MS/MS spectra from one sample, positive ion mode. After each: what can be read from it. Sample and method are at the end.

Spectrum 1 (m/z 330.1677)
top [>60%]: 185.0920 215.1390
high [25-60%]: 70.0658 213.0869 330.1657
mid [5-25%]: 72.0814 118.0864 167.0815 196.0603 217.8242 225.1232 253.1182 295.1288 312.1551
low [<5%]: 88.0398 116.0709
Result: Tentatively Asp-Pro-Val, CC(C)C(NC(=O)C1CCCN1C(=O)C(N)CC(=O)O)C(=O)O or a related isomer (C14H23N3O6, [M+H]+). Likely class: Carboxylic acids and derivatives. RT 180 s.
Chance of each structure for C14H23N3O6 [M+H]+: Asp-Pro-Val, CC(C)C(NC(=O)C1CCCN1C(=O)C(N)CC(=O)O)C(=O)O: 0.64 | other: 0.36

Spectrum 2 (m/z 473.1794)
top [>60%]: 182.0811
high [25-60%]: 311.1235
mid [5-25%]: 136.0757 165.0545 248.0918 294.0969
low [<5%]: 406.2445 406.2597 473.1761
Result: Formula candidates: C20H29N2O11+, score 0.15. RT 134 s.

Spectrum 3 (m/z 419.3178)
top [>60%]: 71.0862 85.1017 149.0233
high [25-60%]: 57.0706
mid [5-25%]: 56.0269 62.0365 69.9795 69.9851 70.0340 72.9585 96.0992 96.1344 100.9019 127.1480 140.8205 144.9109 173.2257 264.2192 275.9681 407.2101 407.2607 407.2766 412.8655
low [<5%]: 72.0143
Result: Likely formula C26H42O4 ([M+H]+, ion C26H43O4+). Likely class: Benzene and substituted derivatives. RT 150 s.
Chance of each structure for C26H42O4 [M+H]+: Diisononyl phthalate, CC(C)CCCCCCOC(=O)c1ccccc1C(=O)OCCCCCCC(C)C: 0.30 | Bis(3,5,5-trimethylhexyl) phthalate, CC(CCOC(=O)c1ccccc1C(=O)OCCC(C)CC(C)(C)C)CC(C)(C)C: 0.05 | bis(2,4-dimethylheptyl) benzene-1,2-dicarboxylate, CCCC(C)CC(C)COC(=O)c1ccccc1C(=O)OCC(C)CC(C)CCC: 0.03 | other: 0.62

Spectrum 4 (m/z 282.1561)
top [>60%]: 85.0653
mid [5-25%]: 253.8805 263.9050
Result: Small ions: 85.0653 C5H9O+. Formula candidates: C11H24NO7+, score 0.14. RT 147 s.

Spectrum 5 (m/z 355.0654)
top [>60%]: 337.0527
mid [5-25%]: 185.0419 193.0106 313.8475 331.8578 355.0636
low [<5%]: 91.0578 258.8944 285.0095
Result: Formula candidates: C13H16NaO10+, score 0.16. RT 150 s.

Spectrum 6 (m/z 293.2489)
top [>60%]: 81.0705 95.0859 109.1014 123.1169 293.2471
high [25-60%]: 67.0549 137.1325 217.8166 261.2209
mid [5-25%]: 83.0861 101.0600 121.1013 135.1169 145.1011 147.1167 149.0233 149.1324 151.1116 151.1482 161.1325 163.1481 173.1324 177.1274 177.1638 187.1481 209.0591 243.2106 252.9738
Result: Likely formula C19H32O2 ([M+H]+, ion C19H33O2+). Likely class: Fatty Acyls. RT 149 s.

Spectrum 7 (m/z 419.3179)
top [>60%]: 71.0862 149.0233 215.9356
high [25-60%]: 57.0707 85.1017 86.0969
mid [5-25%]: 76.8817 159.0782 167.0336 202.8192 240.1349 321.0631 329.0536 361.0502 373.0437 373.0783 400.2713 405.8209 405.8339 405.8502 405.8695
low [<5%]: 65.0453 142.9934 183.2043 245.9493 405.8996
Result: Small ions: 86.0969 C5H12N+, 85.1017 C6H13+, 71.0862 C5H11+, 57.0707 C4H9+. RT 179 s.

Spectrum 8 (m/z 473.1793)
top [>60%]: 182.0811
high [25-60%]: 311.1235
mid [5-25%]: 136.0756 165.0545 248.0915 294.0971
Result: Formula candidates: C20H29N2O11+, score 0.26. RT 127 s.

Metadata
Species: Euploea core
Mass spectrometer: Q Exactive
Study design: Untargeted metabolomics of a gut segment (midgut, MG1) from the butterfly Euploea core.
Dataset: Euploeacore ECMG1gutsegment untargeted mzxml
